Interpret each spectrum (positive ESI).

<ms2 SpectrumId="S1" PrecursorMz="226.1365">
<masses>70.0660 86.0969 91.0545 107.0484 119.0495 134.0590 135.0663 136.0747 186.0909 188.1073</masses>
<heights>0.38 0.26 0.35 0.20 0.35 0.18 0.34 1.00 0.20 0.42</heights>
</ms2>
Low-mass fragments fit 91.0545 C7H7+, 86.0969 C5H12N+, 70.0660 C4H8N+. Often a marker: 91.0545 (benzyl or tropylium), 86.0969 (leucine or isoleucine immonium), 70.0660 (proline immonium); isomers are possible. No confident formula. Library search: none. Observed at 1.6 min.

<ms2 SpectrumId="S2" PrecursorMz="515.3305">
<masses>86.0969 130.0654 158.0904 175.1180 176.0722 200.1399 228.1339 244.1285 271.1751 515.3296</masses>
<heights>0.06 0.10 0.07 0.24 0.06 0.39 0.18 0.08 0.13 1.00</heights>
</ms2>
Likely formula C22H42N8O6 ([M+H]+, ion C22H43N8O6+). Class: Polypeptides. Observed at 2.1 min.
Peak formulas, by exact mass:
m/z 86.0969 C5H12N+
m/z 130.0654 C9H8N+
m/z 175.1180 C6H15N4O2+
m/z 228.1339 C10H18N3O3+
m/z 271.1751 C12H23N4O3+
m/z 515.3296 C22H43N8O6+ precursor

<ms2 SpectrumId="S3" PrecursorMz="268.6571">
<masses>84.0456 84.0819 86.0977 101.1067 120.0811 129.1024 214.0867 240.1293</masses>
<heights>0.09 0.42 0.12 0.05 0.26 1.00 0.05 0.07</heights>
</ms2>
No confident formula. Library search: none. Observed at 2.5 min.

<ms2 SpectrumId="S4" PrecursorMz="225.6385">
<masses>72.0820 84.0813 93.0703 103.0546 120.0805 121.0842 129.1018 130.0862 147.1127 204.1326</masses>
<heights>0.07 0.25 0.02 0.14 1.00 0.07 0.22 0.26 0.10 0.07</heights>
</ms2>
No confident formula. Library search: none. Observed at 0.8 min.

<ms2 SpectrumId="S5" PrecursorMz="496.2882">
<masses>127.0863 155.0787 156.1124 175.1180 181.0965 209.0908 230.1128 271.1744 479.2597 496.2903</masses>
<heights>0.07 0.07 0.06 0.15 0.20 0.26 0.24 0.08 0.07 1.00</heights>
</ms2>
Likely formula C22H37N7O6 ([M+H]+, ion C22H38N7O6+). Class: Polypeptides. Observed at 2.4 min.
Peak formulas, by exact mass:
m/z 127.0863 C6H11N2O+
m/z 156.1124 C7H14N3O+
m/z 175.1180 C6H15N4O2+
m/z 181.0965 C9H13N2O2+
m/z 209.0908 C10H13N2O3+
m/z 271.1744 C12H23N4O3+
m/z 479.2597 C22H35N6O6+ loss of NH3
m/z 496.2903 C22H38N7O6+ precursor

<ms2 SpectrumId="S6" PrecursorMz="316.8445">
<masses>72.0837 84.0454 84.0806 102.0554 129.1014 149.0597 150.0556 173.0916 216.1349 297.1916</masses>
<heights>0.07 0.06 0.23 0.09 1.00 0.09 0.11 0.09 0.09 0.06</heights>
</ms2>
Low-mass fragments fit 102.0554 C4H8NO2+, 84.0806 C5H10N+, 84.0454 C4H6NO+. Often a marker: 84.0806 (lysine or pipecolate immonium); isomers are possible. No confident formula. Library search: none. Observed at 1.5 min.

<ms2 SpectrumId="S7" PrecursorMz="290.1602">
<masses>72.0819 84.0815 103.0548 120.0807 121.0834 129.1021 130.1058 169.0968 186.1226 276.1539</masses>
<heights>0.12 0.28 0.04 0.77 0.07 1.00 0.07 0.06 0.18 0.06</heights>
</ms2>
Low-mass fragments fit 120.0807 C8H10N+, 84.0815 C5H10N+, 72.0819 C4H10N+. Often a marker: 120.0807 (phenylalanine immonium), 84.0815 (lysine or pipecolate immonium); isomers are possible. No confident formula. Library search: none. Observed at 1.0 min.

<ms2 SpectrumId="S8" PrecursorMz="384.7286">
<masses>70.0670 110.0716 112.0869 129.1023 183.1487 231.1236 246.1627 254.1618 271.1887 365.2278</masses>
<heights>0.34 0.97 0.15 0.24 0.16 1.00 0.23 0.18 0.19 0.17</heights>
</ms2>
No confident formula. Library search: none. Observed at 1.6 min.

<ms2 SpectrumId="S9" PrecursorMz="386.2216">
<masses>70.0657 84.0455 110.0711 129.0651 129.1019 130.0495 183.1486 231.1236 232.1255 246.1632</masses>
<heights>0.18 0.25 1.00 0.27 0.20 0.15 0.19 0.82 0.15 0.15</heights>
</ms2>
Low-mass fragments fit 130.0495 C5H8NO3+, 84.0455 C4H6NO+, 70.0657 C4H8N+. Often a marker: 84.0455 (glutamate or glutamine fragment), 70.0657 (proline immonium); isomers are possible. No confident formula. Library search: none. Observed at 1.1 min.

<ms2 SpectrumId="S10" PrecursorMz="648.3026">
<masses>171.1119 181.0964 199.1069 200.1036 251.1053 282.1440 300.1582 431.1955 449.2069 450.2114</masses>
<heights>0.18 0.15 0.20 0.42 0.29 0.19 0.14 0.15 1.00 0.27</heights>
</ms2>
Likely formula C26H45N7O10S ([M+H]+, ion C26H46N7O10S+). Observed at 1.4 min.
Ranked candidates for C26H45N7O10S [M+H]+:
12% CSCCC(NC(=O)C(NC(=O)C(NC(=O)C1CCCN1C(=O)C(CCC(N)=O)NC(=O)C(C)N)C(C)O)C(C)O)C(=O)O (in silico)
88% other
Peak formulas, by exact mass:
m/z 171.1119 C8H15N2O2+
m/z 181.0964 C9H13N2O2+
m/z 199.1069 C9H15N2O3+

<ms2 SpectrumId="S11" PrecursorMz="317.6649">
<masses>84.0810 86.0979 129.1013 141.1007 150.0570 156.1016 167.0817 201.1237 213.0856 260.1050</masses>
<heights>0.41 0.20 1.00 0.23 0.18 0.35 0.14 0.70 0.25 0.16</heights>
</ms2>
Low-mass fragments fit 84.0810 C5H10N+. Often a marker: 84.0810 (lysine or pipecolate immonium); isomers are possible. No confident formula. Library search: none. Observed at 1.4 min.

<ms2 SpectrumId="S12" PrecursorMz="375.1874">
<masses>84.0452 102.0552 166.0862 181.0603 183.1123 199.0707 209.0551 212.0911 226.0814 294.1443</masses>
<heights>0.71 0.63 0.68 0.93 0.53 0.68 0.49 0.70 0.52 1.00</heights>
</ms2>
Tentatively Glu-Asn-Leu, CC(C)CC(NC(=O)C(CC(N)=O)NC(=O)C(N)CCC(=O)O)C(=O)O or a related isomer (C15H26N4O7, [M+H]+). Observed at 0.9 min.
Ranked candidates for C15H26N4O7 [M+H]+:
21% Glu-Asn-Leu, CC(C)CC(NC(=O)C(CC(N)=O)NC(=O)C(N)CCC(=O)O)C(=O)O
7% Glu-Asn-Ile, CCC(C)C(NC(=O)C(CC(N)=O)NC(=O)C(N)CCC(=O)O)C(=O)O
72% other
Peak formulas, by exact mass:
m/z 84.0452 C4H6NO+
m/z 102.0552 C4H8NO2+
m/z 166.0862 C9H12NO2+
m/z 181.0603 C8H9N2O3+
m/z 183.1123 C9H15N2O2+
m/z 199.0707 C8H11N2O4+
m/z 212.0911 C10H14NO4+
m/z 226.0814 C9H12N3O4+
m/z 294.1443 C14H20N3O4+ loss of CH7NO3

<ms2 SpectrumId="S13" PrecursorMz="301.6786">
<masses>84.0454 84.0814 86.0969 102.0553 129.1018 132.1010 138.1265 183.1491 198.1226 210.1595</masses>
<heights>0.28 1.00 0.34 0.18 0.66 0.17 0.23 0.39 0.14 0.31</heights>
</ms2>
Low-mass fragments fit 86.0969 C5H12N+, 84.0814 C5H10N+, 84.0454 C4H6NO+. Often a marker: 86.0969 (leucine or isoleucine immonium), 84.0814 (lysine or pipecolate immonium), 84.0454 (glutamate or glutamine fragment); isomers are possible. No confident formula. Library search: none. Observed at 1.3 min.

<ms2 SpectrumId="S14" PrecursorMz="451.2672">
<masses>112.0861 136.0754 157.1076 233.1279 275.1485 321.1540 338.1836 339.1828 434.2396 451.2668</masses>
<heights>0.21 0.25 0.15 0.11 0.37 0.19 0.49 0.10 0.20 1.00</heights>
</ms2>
Tentatively Arg-Tyr-Ile, CCC(C)C(NC(=O)C(Cc1ccc(O)cc1)NC(=O)C(N)CCCN=C(N)N)C(=O)O or a related isomer (C21H34N6O5, [M+H]+). Class: Polypeptides. Observed at 1.6 min.
Peak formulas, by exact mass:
m/z 112.0861 C5H10N3+
m/z 136.0754 C8H10NO+
m/z 157.1076 C6H13N4O+
m/z 233.1279 C13H17N2O2+
m/z 275.1485 C14H19N4O2+
m/z 321.1540 C15H21N4O4+
m/z 339.1828 C19H23N4O2+
m/z 434.2396 C21H32N5O5+ loss of NH3
m/z 451.2668 C21H35N6O5+ precursor

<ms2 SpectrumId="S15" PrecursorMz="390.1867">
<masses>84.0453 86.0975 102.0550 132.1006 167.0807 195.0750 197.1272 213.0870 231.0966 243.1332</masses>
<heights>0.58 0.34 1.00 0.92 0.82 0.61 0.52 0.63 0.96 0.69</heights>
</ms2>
Tentatively Glu-Glu-Ile, CCC(C)C(NC(=O)C(CCC(=O)O)NC(=O)C(N)CCC(=O)O)C(=O)O or a related isomer (C16H27N3O8, [M+H]+). Observed at 1.3 min.
Ranked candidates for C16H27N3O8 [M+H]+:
30% Glu-Glu-Leu, CC(C)CC(NC(=O)C(CCC(=O)O)NC(=O)C(N)CCC(=O)O)C(=O)O
8% Glu-Glu-Ile, CCC(C)C(NC(=O)C(CCC(=O)O)NC(=O)C(N)CCC(=O)O)C(=O)O
62% other
Peak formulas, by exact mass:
m/z 84.0453 C4H6NO+
m/z 86.0975 C5H12N+
m/z 102.0550 C4H8NO2+
m/z 132.1006 C6H14NO2+
m/z 167.0807 C8H11N2O2+
m/z 195.0750 C9H11N2O3+
m/z 197.1272 C10H17N2O2+
m/z 213.0870 C9H13N2O4+
m/z 231.0966 C9H15N2O5+
m/z 243.1332 C11H19N2O4+

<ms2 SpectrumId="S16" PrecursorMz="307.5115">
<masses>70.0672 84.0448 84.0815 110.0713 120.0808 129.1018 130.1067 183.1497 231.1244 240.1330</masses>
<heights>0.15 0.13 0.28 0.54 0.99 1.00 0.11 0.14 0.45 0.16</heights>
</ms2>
Low-mass fragments fit 84.0815 C5H10N+, 84.0448 C4H6NO+. Often a marker: 84.0815 (lysine or pipecolate immonium); isomers are possible. No confident formula. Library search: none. Observed at 1.3 min.

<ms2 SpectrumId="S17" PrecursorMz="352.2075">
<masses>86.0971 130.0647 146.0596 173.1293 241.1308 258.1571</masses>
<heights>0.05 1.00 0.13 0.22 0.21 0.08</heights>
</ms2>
Low-mass fragments fit 130.0647 C9H8N+. Often a marker: 130.0647 (indole methylene); isomers are possible. Tentative formulas, best first: C14H30N3O7+ (score 0.42, explains 100%). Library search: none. Observed at 1.9 min.

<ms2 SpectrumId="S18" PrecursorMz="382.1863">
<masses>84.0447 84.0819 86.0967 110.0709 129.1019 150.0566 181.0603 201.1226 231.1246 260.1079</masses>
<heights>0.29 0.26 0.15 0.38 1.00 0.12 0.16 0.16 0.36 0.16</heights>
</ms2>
Low-mass fragments fit 86.0967 C5H12N+, 84.0819 C5H10N+, 84.0447 C4H6NO+. Often a marker: 86.0967 (leucine or isoleucine immonium), 84.0819 (lysine or pipecolate immonium), 84.0447 (glutamate or glutamine fragment); isomers are possible. No confident formula. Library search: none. Observed at 1.9 min.

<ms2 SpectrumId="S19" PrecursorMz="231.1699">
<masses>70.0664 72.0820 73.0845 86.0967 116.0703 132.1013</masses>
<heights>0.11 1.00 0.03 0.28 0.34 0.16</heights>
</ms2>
Likely formula C11H22N2O3 ([M+H]+, ion C11H23N2O3+). Observed at 1.2 min.

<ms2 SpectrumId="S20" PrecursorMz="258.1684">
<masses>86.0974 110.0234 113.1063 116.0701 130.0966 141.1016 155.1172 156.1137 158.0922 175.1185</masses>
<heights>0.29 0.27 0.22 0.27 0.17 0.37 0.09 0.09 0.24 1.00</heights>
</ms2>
Tentative composition C13H24NO4+. This spectrum alone may not be enough to confirm it. Observed at 2.0 min.
Ranked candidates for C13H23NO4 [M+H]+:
26% 4-oxo-4-(2,2,6,6-tetramethylpiperidin-4-yl)oxybutanoic acid, CC1(C)CC(OC(=O)CCC(=O)O)CC(C)(C)N1
74% other
Peak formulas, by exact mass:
m/z 86.0974 C5H12N+
m/z 110.0234 C5H4NO2+
m/z 116.0701 C5H10NO2+

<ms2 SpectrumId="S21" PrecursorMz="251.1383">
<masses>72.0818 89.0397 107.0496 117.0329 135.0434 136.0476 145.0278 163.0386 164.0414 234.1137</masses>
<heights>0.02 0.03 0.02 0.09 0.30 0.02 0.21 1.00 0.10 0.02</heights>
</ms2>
Likely Caffeoyl putrescin, NCCCCNC(=O)C=Cc1ccc(O)c(O)c1 (C13H18N2O3, [M+H]+). Observed at 0.9 min.
Ranked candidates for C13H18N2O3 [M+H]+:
88% Caffeoyl putrescin, NCCCCNC(=O)C=Cc1ccc(O)c(O)c1
12% other
Peak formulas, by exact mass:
m/z 117.0329 C8H5O+
m/z 135.0434 C8H7O2+ (*C=Cc1ccc(O)c(O)c1)
m/z 163.0386 C9H7O3+ caffeoyl acylium

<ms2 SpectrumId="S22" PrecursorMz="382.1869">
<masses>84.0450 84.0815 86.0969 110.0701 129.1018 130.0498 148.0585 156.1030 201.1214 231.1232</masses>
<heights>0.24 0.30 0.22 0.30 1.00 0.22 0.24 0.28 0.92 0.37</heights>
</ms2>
Low-mass fragments fit 130.0498 C5H8NO3+, 86.0969 C5H12N+, 84.0815 C5H10N+, 84.0450 C4H6NO+. Often a marker: 86.0969 (leucine or isoleucine immonium), 84.0815 (lysine or pipecolate immonium), 84.0450 (glutamate or glutamine fragment); isomers are possible. No confident formula. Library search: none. Observed at 2.1 min.

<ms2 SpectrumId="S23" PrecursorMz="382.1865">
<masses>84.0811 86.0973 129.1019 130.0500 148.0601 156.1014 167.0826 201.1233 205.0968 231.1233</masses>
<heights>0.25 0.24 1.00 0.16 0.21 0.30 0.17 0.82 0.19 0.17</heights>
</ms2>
Low-mass fragments fit 86.0973 C5H12N+, 84.0811 C5H10N+. Often a marker: 86.0973 (leucine or isoleucine immonium), 84.0811 (lysine or pipecolate immonium); isomers are possible. No confident formula. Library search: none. Observed at 2.1 min.

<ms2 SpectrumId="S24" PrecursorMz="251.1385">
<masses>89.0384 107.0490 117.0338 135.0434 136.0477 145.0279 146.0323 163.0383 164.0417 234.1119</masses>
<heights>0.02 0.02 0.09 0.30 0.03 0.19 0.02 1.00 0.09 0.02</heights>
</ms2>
Likely Caffeoyl putrescin, NCCCCNC(=O)C=Cc1ccc(O)c(O)c1 (C13H18N2O3, [M+H]+). Observed at 0.8 min.
Ranked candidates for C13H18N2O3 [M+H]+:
88% Caffeoyl putrescin, NCCCCNC(=O)C=Cc1ccc(O)c(O)c1
12% other
Peak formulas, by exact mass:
m/z 117.0338 C8H5O+
m/z 135.0434 C8H7O2+ (*C=Cc1ccc(O)c(O)c1)
m/z 163.0383 C9H7O3+ caffeoyl acylium

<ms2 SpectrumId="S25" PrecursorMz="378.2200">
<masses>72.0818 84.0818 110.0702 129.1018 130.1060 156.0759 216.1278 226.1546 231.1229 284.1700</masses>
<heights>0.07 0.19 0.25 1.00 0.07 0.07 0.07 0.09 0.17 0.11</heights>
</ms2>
Low-mass fragments fit 84.0818 C5H10N+, 72.0818 C4H10N+. Often a marker: 84.0818 (lysine or pipecolate immonium); isomers are possible. No confident formula. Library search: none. Observed at 0.7 min.

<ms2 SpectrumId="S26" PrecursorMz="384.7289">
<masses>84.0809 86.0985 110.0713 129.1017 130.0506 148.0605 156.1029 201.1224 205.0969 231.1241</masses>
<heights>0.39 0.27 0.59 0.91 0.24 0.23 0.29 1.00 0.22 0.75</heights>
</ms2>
Low-mass fragments fit 84.0809 C5H10N+. Often a marker: 84.0809 (lysine or pipecolate immonium); isomers are possible. No confident formula. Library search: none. Observed at 2.2 min.

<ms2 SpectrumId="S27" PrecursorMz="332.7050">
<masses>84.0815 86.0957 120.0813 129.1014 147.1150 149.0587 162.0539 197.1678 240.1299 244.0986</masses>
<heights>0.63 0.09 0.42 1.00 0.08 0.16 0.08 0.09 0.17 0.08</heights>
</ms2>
Low-mass fragments fit 120.0813 C8H10N+, 86.0957 C5H12N+, 84.0815 C5H10N+. Often a marker: 120.0813 (phenylalanine immonium), 84.0815 (lysine or pipecolate immonium); isomers are possible. No confident formula. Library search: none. Observed at 1.3 min.

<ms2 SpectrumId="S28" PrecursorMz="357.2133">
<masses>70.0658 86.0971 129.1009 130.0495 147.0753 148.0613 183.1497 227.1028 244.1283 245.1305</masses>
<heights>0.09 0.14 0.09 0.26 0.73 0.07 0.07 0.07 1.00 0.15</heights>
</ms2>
Tentatively Ile-Pro-Gln, CCC(C)C(N)C(=O)N1CCCC1C(=O)NC(CCC(N)=O)C(=O)O or a related isomer (C16H28N4O5, [M+H]+). Observed at 0.8 min.
Ranked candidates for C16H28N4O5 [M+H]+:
38% Ile-Pro-Gln, CCC(C)C(N)C(=O)N1CCCC1C(=O)NC(CCC(N)=O)C(=O)O
20% Leu-Pro-Gln, CC(C)CC(N)C(=O)N1CCCC1C(=O)NC(CCC(N)=O)C(=O)O
42% other
Peak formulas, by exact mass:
m/z 70.0658 C4H8N+
m/z 86.0971 C5H12N+
m/z 129.1009 C6H13N2O+
m/z 130.0495 C5H8NO3+
m/z 147.0753 C5H11N2O3+
m/z 148.0613 C5H10NO4+
m/z 183.1497 C10H19N2O+
m/z 227.1028 C10H15N2O4+
m/z 244.1283 C10H18N3O4+

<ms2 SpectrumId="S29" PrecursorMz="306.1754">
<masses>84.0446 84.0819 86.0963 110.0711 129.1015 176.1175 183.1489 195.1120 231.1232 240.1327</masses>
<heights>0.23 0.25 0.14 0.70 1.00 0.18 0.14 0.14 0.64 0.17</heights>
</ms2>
Low-mass fragments fit 86.0963 C5H12N+, 84.0819 C5H10N+, 84.0446 C4H6NO+. Often a marker: 84.0819 (lysine or pipecolate immonium), 84.0446 (glutamate or glutamine fragment); isomers are possible. No confident formula. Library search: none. Observed at 1.2 min.

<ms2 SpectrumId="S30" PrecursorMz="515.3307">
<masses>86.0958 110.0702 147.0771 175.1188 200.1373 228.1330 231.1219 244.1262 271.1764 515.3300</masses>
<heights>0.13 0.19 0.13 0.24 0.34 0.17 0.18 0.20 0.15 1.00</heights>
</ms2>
Likely formula C22H42N8O6 ([M+H]+, ion C22H43N8O6+). Observed at 2.1 min.
Peak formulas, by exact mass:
m/z 86.0958 C5H12N+
m/z 110.0702 C5H8N3+
m/z 147.0771 C5H11N2O3+
m/z 175.1188 C6H15N4O2+
m/z 228.1330 C10H18N3O3+
m/z 271.1764 C12H23N4O3+
m/z 515.3300 C22H43N8O6+ precursor

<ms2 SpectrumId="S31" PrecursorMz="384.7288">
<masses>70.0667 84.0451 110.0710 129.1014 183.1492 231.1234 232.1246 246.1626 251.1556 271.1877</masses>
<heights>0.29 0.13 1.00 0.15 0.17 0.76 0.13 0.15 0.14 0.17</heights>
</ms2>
Low-mass fragments fit 84.0451 C4H6NO+. No confident formula. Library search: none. Observed at 1.1 min.

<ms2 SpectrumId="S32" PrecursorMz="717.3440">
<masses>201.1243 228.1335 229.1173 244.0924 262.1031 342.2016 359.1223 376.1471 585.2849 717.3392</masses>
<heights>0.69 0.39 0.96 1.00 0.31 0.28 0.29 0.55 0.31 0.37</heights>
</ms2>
Tentative formulas, best first: C39H49N4O9+ (score 0.18, explains 100%). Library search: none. Observed at 1.5 min.

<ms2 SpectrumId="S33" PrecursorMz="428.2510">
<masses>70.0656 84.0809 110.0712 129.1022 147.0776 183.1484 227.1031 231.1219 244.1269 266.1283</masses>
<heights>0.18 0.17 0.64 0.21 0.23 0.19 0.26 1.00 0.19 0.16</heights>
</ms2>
Low-mass fragments fit 84.0809 C5H10N+, 70.0656 C4H8N+. Often a marker: 84.0809 (lysine or pipecolate immonium), 70.0656 (proline immonium); isomers are possible. No confident formula. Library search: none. Observed at 0.6 min.

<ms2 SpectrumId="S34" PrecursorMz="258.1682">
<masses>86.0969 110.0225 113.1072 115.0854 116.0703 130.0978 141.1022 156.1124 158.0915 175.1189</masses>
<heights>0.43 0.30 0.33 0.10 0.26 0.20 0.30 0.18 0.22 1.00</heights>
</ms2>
Tentative composition C13H24NO4+. This spectrum alone may not be enough to confirm it. Observed at 2.0 min.

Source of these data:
Source given for the study: food metagenome
Instrument: maXis
Material: food
Method: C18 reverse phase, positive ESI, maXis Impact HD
Extract: ethanol-water
Project: GFOP - Food - Plate1-26;28
